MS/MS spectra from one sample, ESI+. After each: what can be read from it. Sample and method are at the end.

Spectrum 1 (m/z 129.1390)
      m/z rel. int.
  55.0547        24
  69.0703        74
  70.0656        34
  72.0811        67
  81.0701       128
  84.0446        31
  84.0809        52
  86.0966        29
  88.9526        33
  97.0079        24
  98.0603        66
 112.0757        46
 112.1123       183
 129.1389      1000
Likely formula C7H16N2 ([M+H]+, ion C7H17N2+). (p = 0.86). Elutes at 53 s.
Fragment ions: 129.1389 C7H17N2+ precursor | 112.1123 C7H14N+ loss of NH3 | 86.0966 C5H12N+ loss of C2H5N | 84.0809 C5H10N+ loss of C2H7N | 72.0811 C4H10N+ loss of C3H7N | 70.0656 C4H8N+ loss of C3H9N | 69.0703 C5H9+ loss of C2H8N2 | 55.0547 C4H7+ loss of C3H10N2

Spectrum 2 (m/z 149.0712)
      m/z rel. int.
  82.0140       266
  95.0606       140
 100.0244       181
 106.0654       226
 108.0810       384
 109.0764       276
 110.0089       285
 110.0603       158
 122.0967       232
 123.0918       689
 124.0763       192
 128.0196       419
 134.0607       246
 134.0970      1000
The ion is C8H9N2O+. May be an in-source fragment. Much of the strong signal is not assigned to this ion. Elutes at 53 s.

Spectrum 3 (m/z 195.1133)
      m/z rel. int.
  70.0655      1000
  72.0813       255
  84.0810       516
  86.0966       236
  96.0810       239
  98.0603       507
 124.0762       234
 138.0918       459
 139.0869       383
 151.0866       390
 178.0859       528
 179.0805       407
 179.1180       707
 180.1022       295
Ion formula probably C10H15N2O2+. (p = 0.75). Elutes at 54 s.
Fragment ions: 178.0859 C10H12NO2+ loss of NH3 | 151.0866 C8H11N2O+ loss of C2H4O | 139.0869 C7H11N2O+ loss of C3H4O | 138.0918 C8H12NO+ loss of C2H3NO | 124.0762 C7H10NO+ loss of C3H5NO | 98.0603 C5H8NO+ loss of C5H7NO | 96.0810 C6H10N+ loss of C4H5NO2 | 86.0966 C5H12N+ | 84.0810 C5H10N+ | 72.0813 C4H10N+ | 70.0655 C4H8N+

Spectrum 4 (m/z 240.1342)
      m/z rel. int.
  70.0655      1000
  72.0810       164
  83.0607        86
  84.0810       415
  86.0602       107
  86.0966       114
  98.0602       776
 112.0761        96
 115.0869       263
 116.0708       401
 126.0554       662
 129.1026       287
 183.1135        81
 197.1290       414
Likely formula C11H17N3O3 ([M+H]+, ion C11H18N3O3+). A better scan would help confirm this. (p = 0.71). Elutes at 54 s.
Ranked candidates for C11H17N3O3 [M+H]+: O=C1CCC(C(=O)NCC(=O)N2CCCC2)N1 0.19 | something else 0.81
Fragment ions: 197.1290 C10H17N2O2+ loss of HNCO | 183.1135 C9H15N2O2+ loss of C2H3NO | 129.1026 C6H13N2O+ | 126.0554 C6H8NO2+ | 116.0708 C5H10NO2+ | 115.0869 C5H11N2O+ | 112.0761 C6H10NO+ | 98.0602 C5H8NO+ | 86.0966 C5H12N+ | 86.0602 C4H8NO+ | 84.0810 C5H10N+ | 83.0607 C4H7N2+ | 72.0810 C4H10N+ | 70.0655 C4H8N+

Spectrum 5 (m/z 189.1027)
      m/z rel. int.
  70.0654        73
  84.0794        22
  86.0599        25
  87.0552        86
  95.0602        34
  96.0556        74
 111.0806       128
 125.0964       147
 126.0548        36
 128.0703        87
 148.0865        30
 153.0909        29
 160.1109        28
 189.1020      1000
The ion is C11H13N2O+. A better scan would help confirm this. Elutes at 54 s.

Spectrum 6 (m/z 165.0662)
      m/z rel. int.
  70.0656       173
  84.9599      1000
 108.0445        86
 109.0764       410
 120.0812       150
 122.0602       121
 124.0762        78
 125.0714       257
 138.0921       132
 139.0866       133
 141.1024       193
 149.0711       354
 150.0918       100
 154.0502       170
The ion is C8H9N2O2+. A better scan would help confirm this. Much of the strong signal is not assigned to this ion. Elutes at 55 s.

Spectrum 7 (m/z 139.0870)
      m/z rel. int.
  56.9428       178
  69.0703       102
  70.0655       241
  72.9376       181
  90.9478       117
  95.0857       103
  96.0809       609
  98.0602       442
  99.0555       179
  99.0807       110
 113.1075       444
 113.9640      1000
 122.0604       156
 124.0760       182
Ion formula probably C7H11N2O+. Elutes at 55 s.

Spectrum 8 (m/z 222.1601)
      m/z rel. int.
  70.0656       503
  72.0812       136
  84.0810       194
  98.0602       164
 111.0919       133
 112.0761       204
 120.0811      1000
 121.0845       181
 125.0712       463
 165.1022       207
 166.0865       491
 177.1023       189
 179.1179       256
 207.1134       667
Ion formula probably C12H20N3O+. A better scan would help confirm this. (p = 0.81). Elutes at 56 s.
Fragment ions: 179.1179 C10H15N2O+ loss of C2H5N | 177.1023 C10H13N2O+ loss of C2H7N | 165.1022 C9H13N2O+ loss of C3H7N | 125.0712 C6H9N2O+ loss of C6H11N | 120.0811 C8H10N+ | 112.0761 C6H10NO+ | 111.0919 C6H11N2+ | 98.0602 C5H8NO+ | 84.0810 C5H10N+ | 72.0812 C4H10N+ | 70.0656 C4H8N+

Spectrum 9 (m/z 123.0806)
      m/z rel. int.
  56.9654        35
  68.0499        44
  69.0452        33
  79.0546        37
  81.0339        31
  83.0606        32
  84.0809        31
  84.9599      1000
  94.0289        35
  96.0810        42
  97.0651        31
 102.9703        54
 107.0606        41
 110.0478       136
The ion is C8H11O+. May be an in-source fragment. Much of the strong signal is not assigned to this ion. Elutes at 56 s.

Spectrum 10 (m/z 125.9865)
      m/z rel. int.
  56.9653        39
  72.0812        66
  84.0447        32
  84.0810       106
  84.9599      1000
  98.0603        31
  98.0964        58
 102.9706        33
Likely calcium adduct ion: CaC3H4NO2+. (p = 0.65). Elutes at 56 s.

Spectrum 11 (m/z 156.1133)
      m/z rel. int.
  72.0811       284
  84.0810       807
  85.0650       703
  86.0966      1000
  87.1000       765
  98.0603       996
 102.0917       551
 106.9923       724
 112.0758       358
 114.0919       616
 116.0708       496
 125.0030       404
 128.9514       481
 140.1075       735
Likely formula C7H13N3O ([M+H]+, ion C7H14N3O+). A better scan would help confirm this. (p = 0.74). Elutes at 57 s.
Fragment ions: 114.0919 C6H12NO+ loss of CH2N2 | 112.0758 C6H10NO+ loss of CH4N2 | 102.0917 C5H12NO+ loss of C2H2N2 | 98.0603 C5H8NO+ loss of C2H6N2 | 86.0966 C5H12N+ loss of C2H2N2O | 85.0650 C5H9O+ loss of C2H5N3 | 84.0810 C5H10N+ loss of C2H4N2O | 72.0811 C4H10N+ loss of C3H4N2O

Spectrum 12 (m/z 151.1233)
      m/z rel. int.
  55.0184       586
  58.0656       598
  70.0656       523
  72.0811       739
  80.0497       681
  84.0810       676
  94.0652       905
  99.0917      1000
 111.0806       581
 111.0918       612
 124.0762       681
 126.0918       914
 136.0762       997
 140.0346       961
Ion formula probably C9H15N2+. (p = 0.75). Elutes at 59 s.
Fragment ions: 111.0918 C6H11N2+ loss of C3H4 | 99.0917 C5H11N2+ loss of C4H4 | 94.0652 C6H8N+ loss of C3H7N | 84.0810 C5H10N+ loss of C4H5N | 80.0497 C5H6N+ loss of C4H9N | 72.0811 C4H10N+ loss of C5H5N | 70.0656 C4H8N+ loss of C5H7N | 58.0656 C3H8N+ loss of C6H7N

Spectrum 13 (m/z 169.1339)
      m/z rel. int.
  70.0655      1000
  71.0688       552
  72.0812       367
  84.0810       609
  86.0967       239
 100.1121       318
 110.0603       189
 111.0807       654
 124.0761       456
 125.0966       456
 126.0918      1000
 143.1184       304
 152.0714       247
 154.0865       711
Ion formula probably C9H17N2O+. (p = 0.75). Elutes at 60 s.
Fragment ions: 143.1184 C7H15N2O+ loss of C2H2 | 126.0918 C7H12NO+ loss of C2H5N | 125.0966 C8H13O+ loss of CH4N2 | 124.0761 C7H10NO+ loss of C2H7N | 111.0807 C7H11O+ loss of C2H6N2 | 110.0603 C6H8NO+ loss of C3H9N | 100.1121 C6H14N+ loss of C3H3NO | 86.0967 C5H12N+ loss of C4H5NO | 84.0810 C5H10N+ loss of C4H7NO | 72.0812 C4H10N+ loss of C5H7NO | 70.0655 C4H8N+ loss of C5H9NO

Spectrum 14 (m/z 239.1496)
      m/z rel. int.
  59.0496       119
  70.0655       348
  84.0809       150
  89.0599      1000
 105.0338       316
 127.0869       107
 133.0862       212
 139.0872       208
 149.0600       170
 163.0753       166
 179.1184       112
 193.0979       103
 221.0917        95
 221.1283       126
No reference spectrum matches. Formula: undetermined. By mass alone: 139.0872 C7H11N2O+, 133.0862 C6H13O3+, 127.0869 C6H11N2O+, 89.0599 C4H9O2+, 84.0809 C5H10N+, 70.0655 C4H8N+, 59.0496 C3H7O+. Elutes at 60 s.

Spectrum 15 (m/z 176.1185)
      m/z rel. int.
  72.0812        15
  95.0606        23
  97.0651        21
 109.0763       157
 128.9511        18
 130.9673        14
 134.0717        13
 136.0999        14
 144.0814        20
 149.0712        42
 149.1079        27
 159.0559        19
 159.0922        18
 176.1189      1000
Ion formula probably C10H14N3+. (p = 0.89). Elutes at 60 s.
Fragment ions: 176.1189 C10H14N3+ precursor | 159.0922 C10H11N2+ loss of NH3 | 149.1079 C9H13N2+ loss of HCN | 134.0717 C7H8N3+ loss of C3H6 | 109.0763 C6H9N2+ loss of C4H5N | 95.0606 C5H7N2+ loss of C5H7N | 72.0812 C4H10N+

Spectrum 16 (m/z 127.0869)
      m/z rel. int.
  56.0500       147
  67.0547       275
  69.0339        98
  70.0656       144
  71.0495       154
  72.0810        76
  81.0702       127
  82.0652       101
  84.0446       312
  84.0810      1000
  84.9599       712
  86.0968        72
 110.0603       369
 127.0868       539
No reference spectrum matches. Formula: undetermined. Mass differences fit NH3 to 110.0603, HNCO to 84.0810, CH3NO to 82.0652. By mass alone: 110.0603 C6H8NO+, 84.0810 C5H10N+, 84.0446 C4H6NO+, 82.0652 C5H8N+, 81.0702 C6H9+, 72.0810 C4H10N+, 71.0495 C4H7O+, 70.0656 C4H8N+, 69.0339 C4H5O+, 67.0547 C5H7+, 56.0500 C3H6N+. Elutes at 61 s.

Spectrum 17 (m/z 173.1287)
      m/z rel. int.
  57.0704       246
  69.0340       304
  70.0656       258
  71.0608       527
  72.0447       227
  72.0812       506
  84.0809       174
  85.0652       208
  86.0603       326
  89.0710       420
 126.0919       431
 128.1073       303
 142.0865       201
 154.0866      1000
The ion is C8H17N2O2+. (p = 1.00). Elutes at 62 s.
Fragment ions: 142.0865 C7H12NO2+ loss of CH5N | 128.1073 C7H14NO+ loss of CH3NO | 126.0919 C7H12NO+ loss of CH5NO | 89.0710 C3H9N2O+ loss of C5H8O | 86.0603 C4H8NO+ loss of C4H9NO | 85.0652 C5H9O+ loss of C3H8N2O | 84.0809 C5H10N+ loss of C3H7NO2 | 72.0812 C4H10N+ | 72.0447 C3H6NO+ | 71.0608 C3H7N2+ | 70.0656 C4H8N+ | 69.0340 C4H5O+ | 57.0704 C4H9+

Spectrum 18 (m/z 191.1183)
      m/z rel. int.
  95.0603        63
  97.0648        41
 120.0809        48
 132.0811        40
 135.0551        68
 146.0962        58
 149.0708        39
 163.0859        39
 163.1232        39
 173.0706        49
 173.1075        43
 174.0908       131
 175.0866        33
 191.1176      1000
The ion is C11H15N2O+. (p = 0.99). Elutes at 62 s.
Fragment ions: 191.1176 C11H15N2O+ precursor | 175.0866 C10H11N2O+ loss of CH4 | 173.1075 C11H13N2+ loss of H2O | 163.1232 C10H15N2+ loss of CO | 149.0708 C8H9N2O+ loss of C3H6 | 146.0962 C10H12N+ loss of CH3NO | 135.0551 C7H7N2O+ loss of C4H8 | 132.0811 C9H10N+ loss of C2H5NO | 120.0809 C8H10N+ loss of C3H5NO | 97.0648 C6H9O+ loss of C5H6N2 | 95.0603 C5H7N2+ loss of C6H8O

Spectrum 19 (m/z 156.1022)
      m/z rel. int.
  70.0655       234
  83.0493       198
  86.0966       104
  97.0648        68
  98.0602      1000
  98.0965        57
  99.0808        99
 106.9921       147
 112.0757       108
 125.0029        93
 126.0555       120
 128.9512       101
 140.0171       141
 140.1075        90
Likely formula C8H13NO2 ([M+H]+, ion C8H14NO2+). (p = 0.85). Elutes at 62 s.
Fragment ions: 126.0555 C6H8NO2+ loss of C2H6 | 112.0757 C6H10NO+ loss of C2H4O | 99.0808 C6H11O+ loss of C2H3NO | 98.0965 C6H12N+ loss of C2H2O2 | 98.0602 C5H8NO+ loss of C3H6O | 97.0648 C6H9O+ loss of C2H5NO | 86.0966 C5H12N+ loss of C3H2O2 | 83.0493 C5H7O+ loss of C3H7NO | 70.0655 C4H8N+ loss of C4H6O2

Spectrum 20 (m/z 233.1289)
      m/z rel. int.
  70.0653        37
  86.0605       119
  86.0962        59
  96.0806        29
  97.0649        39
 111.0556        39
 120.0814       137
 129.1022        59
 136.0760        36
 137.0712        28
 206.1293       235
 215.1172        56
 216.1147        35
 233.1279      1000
Ion formula probably C13H17N2O2+. (p = 0.69). Elutes at 62 s.
Fragment ions: 233.1279 C13H17N2O2+ precursor | 137.0712 C7H9N2O+ loss of C6H8O | 136.0760 C8H10NO+ loss of C5H7NO | 129.1022 C6H13N2O+ | 120.0814 C8H10N+ | 111.0556 C5H7N2O+ | 97.0649 C6H9O+ | 96.0806 C6H10N+ | 86.0962 C5H12N+ | 86.0605 C4H8NO+ | 70.0653 C4H8N+

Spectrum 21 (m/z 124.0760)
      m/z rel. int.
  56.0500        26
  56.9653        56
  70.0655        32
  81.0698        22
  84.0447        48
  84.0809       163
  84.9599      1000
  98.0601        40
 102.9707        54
The ion is C7H10NO+. A better scan would help confirm this. Much of the strong signal is not assigned to this ion. Elutes at 63 s.

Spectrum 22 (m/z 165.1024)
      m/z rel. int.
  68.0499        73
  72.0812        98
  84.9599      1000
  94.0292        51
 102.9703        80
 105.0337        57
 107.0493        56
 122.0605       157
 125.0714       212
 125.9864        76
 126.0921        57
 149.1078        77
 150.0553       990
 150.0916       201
Ion formula probably C9H13N2O+. Much of the strong signal is not assigned to this ion. Elutes at 63 s.

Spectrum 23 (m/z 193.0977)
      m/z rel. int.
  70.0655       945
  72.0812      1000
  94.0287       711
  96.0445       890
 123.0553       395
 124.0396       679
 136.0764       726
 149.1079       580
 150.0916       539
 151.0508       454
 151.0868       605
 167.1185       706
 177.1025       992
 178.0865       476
The ion is C10H13N2O2+. A better scan would help confirm this. (p = 0.96). Elutes at 64 s.
Fragment ions: 151.0868 C8H11N2O+ loss of C2H2O | 151.0508 C7H7N2O2+ loss of C3H6 | 150.0916 C9H12NO+ loss of HNCO | 149.1079 C9H13N2+ loss of CO2 | 136.0764 C8H10NO+ loss of C2H3NO | 124.0396 C6H6NO2+ loss of C4H7N | 123.0553 C6H7N2O+ loss of C4H6O | 96.0445 C5H6NO+ loss of C5H7NO | 94.0287 C5H4NO+ loss of C5H9NO | 72.0812 C4H10N+ | 70.0655 C4H8N+

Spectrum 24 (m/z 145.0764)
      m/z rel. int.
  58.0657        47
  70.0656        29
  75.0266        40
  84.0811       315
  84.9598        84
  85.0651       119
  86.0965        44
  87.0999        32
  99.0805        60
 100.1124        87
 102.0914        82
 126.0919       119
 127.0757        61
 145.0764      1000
Ion formula probably C9H9N2+. A better scan would help confirm this. Elutes at 65 s.

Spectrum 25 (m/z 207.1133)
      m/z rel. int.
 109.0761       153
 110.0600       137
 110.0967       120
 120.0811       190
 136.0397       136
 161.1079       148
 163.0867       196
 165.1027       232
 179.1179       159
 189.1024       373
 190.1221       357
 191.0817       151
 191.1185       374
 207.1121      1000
The ion is C11H15N2O2+. (p = 1.00). Elutes at 65 s.
Fragment ions: 207.1121 C11H15N2O2+ precursor | 191.0817 C10H11N2O2+ loss of CH4 | 189.1024 C11H13N2O+ loss of H2O | 179.1179 C10H15N2O+ loss of CO | 165.1027 C9H13N2O+ loss of C2H2O | 163.0867 C9H11N2O+ loss of C2H4O | 161.1079 C10H13N2+ loss of CH2O2 | 136.0397 C7H6NO2+ loss of C4H9N | 120.0811 C8H10N+ loss of C3H5NO2 | 110.0967 C7H12N+ loss of C4H3NO2 | 110.0600 C6H8NO+ loss of C5H7NO | 109.0761 C6H9N2+ loss of C5H6O2

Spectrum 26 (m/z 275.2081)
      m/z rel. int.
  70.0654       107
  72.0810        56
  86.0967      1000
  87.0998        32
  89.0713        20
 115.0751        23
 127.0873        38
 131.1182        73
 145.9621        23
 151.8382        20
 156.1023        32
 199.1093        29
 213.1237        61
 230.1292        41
Ion formula probably C12H27N4O3+. Class: Carboxylic acids and derivatives. (p = 0.69). Elutes at 66 s.
Fragment ions: 131.1182 C6H15N2O+ | 86.0967 C5H12N+ | 72.0810 C4H10N+ | 70.0654 C4H8N+

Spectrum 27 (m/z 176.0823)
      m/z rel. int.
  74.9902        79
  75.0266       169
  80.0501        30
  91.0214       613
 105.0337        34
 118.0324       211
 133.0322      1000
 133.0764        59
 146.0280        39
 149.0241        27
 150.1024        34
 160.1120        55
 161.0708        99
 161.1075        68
Ion formula probably C9H10N3O+. A better scan would help confirm this. Much of the strong signal is not assigned to this ion. Elutes at 66 s.

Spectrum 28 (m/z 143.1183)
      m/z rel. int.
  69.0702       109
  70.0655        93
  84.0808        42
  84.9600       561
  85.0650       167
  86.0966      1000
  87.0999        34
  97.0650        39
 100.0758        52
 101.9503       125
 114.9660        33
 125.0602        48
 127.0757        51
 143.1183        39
Likely formula C7H14N2O ([M+H]+, ion C7H15N2O+). (p = 0.73). Elutes at 67 s.
Fragment ions: 143.1183 C7H15N2O+ precursor | 100.0758 C5H10NO+ loss of C2H5N | 86.0966 C5H12N+ loss of C2H3NO | 85.0650 C5H9O+ loss of C2H6N2 | 84.0808 C5H10N+ loss of C2H5NO | 70.0655 C4H8N+ loss of C3H7NO | 69.0702 C5H9+ loss of C2H6N2O

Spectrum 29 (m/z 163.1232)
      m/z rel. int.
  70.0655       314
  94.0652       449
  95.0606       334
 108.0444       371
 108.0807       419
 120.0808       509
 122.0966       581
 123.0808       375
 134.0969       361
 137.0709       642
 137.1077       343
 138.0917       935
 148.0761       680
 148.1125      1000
The ion is C10H15N2+. Elutes at 67 s.

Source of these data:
Organism or sample type: Homo sapiens
Instrument: Q Exactive
Treatment: hydrogen peroxide bleaching
Material: tooth crown (enamel and dentin)
Method: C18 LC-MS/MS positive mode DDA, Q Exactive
Project: phase 3 300 human teeth samples
